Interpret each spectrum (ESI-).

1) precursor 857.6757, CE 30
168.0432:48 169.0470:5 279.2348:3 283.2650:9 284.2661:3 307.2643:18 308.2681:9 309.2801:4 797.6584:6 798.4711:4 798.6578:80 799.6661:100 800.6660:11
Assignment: Ion formula C48H94N2O8P-; adduct and structure open. RT 359 s.

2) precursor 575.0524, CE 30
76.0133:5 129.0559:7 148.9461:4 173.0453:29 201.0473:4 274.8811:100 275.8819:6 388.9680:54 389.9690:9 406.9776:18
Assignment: Reads as inorganic or metal-containing ion. The spectrum may be mixed. RT 358 s.

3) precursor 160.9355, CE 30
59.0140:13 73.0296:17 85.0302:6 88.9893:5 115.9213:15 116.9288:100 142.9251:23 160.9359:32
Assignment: Reads as inorganic or metal-containing ion. RT 359 s.

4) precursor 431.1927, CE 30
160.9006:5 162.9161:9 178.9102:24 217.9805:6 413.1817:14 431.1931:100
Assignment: Tentative composition C20H31O10-. This scan alone may not settle the call. RT 359 s.

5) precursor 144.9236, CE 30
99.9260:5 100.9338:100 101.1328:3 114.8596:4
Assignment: Reads as inorganic or metal-containing ion. RT 357 s.

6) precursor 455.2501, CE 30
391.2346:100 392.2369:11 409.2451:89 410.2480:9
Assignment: Precursor loses CH2O2 to 409.2451, CH2O2 + H2O to 391.2346. No confident formula. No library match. RT 358 s.

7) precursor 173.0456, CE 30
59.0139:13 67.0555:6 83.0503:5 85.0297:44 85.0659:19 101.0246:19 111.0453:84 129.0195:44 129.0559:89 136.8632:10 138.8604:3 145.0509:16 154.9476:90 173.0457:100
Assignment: Ion C7H9O5-, likely [M-H]- of C7H10O5; structure open. RT 358 s.
Annotated peaks: m/z 173.0457 C7H9O5- (precursor); m/z 145.0509 C6H9O4- (CO lost); m/z 129.0559 C6H9O3- (CO2 lost); m/z 129.0195 C5H5O4- (C2H4O lost); m/z 111.0453 C6H7O2- (CH2O3 lost); m/z 101.0246 C4H5O3- (C3H4O2 lost); m/z 85.0659 C5H9O- (C2O4 lost); m/z 85.0297 C4H5O2- (C3H4O3 lost); m/z 83.0503 C5H7O- (C2H2O4 lost); m/z 67.0555 C5H7- (C2H2O5 lost); m/z 59.0139 C2H3O2- (C5H6O3 lost)
Structure candidates for C7H10O5 [M-H]-, most likely first: 2-Oxoheptanedioic acid, O=C(O)CCCCC(=O)C(=O)O, p=0.30; C=C(C(=O)O)C(O)CCC(=O)O (in silico), p=0.05; 2-(2-oxoethyl)pentanedioic acid, O=CCC(CCC(=O)O)C(=O)O, p=0.04; O=C(O)CCC1OC(=O)CC1O (in silico), p=0.03; not listed, p=0.58

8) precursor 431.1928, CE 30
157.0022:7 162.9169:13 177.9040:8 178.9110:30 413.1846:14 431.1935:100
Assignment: Tentative composition C20H31O10-. This scan alone may not settle the call. RT 354 s.

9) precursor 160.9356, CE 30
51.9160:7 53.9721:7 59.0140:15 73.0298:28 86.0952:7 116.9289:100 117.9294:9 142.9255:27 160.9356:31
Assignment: Reads as inorganic or metal-containing ion. RT 353 s.

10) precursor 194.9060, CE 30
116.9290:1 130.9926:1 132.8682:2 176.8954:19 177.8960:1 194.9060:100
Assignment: Reads as inorganic or metal-containing ion. RT 356 s.

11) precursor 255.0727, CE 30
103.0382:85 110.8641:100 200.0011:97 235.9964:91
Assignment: Tentative composition C8H15O9-. The spectrum may be mixed. RT 356 s.

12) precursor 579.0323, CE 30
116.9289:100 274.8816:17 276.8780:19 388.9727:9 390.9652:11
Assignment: Reads as inorganic or metal-containing ion. RT 352 s.

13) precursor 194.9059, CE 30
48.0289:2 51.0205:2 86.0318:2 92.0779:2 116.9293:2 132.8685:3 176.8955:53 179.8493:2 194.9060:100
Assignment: Reads as inorganic or metal-containing ion. RT 352 s.

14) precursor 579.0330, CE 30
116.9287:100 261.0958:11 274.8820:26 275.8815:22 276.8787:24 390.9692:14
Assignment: Reads as inorganic or metal-containing ion. RT 357 s.

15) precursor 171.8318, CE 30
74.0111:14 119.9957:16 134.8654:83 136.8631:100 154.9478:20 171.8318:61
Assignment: Reads as inorganic or metal-containing ion. This scan alone may not settle the call. RT 351 s.

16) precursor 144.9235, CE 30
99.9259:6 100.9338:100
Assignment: Reads as inorganic or metal-containing ion. This scan alone may not settle the call. RT 353 s.

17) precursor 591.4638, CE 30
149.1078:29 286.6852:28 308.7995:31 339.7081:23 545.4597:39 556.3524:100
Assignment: Tentative composition C36H63O6-. Much of the strong signal is not assigned to this ion. RT 351 s.

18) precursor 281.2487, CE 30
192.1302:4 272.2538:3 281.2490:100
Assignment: Tentative composition C18H33O2-. This scan alone may not settle the call. RT 354 s.

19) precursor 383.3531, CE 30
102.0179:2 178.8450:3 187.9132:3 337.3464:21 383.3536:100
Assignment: Tentative composition C24H47O3-. RT 356 s.

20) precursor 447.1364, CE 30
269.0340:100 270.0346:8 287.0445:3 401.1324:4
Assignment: Ranked ion formulas (unconfirmed): C16H23N4O11- (100% of fragment height). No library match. RT 352 s.

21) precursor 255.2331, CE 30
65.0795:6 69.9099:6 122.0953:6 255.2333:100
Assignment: Tentative composition C16H31O2-. The spectrum may be mixed. RT 351 s.

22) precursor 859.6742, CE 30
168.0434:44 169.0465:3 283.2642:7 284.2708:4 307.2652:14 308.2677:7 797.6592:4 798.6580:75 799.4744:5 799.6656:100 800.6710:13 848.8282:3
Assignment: Tentative composition C48H94N2O8P-. What was isolated is the M+2 isotope of that ion. RT 352 s.

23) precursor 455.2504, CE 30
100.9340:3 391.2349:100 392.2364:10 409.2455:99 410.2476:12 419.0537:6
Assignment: Precursor loses CH2O2 to 409.2455, CH2O2 + H2O to 391.2349. No confident formula. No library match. RT 354 s.

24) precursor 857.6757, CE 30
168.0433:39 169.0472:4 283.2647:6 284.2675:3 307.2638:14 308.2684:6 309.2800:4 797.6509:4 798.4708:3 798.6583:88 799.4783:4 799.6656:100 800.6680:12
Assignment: Ion formula C48H94N2O8P-; adduct and structure open. RT 353 s.

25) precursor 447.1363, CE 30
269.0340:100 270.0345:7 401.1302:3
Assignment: Ranked ion formulas (unconfirmed): C20H23N4O6S- (100% of fragment height). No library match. RT 360 s.

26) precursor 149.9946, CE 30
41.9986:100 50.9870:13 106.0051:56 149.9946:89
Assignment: Ion formula C5N3O3-; adduct and structure open. This scan alone may not settle the call. RT 359 s.

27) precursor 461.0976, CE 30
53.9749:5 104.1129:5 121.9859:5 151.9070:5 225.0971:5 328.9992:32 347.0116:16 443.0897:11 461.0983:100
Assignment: Ranked ion formulas (unconfirmed): C15H27O12P2- (72% of fragment height). Top candidate: [M-H]- of C15H28O12P2. Under C15H27O12P2-: assigned ions: 443.0897 C15H25O11P2-, 347.0116 C12H13O8P2-, 328.9992 C12H11O7P2-. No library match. RT 353 s.

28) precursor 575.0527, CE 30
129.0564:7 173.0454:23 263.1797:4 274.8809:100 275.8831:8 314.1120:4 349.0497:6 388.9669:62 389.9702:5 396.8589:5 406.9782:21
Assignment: Reads as inorganic or metal-containing ion. The spectrum may be mixed. RT 354 s.

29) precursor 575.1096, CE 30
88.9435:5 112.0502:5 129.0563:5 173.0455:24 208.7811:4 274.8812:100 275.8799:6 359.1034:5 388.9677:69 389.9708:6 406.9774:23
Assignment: Reads as inorganic or metal-containing ion. The spectrum may be mixed. RT 354 s.

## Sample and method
MS platform: Thermo Orbitrap Exploris 120
Study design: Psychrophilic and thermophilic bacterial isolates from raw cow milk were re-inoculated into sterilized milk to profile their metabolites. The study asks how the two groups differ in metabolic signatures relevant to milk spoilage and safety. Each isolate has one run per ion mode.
Run details: treatment: thermophilic isolate inoculated, 55 C for 48 hours; method: negative ion mode; material: sterilized milk culture; strain: isolate ER1; group: thermophile
Title: Community structure and metabolite profiles of psychrophiles and thermophiles in bovine raw milk from arid inland areas
Repository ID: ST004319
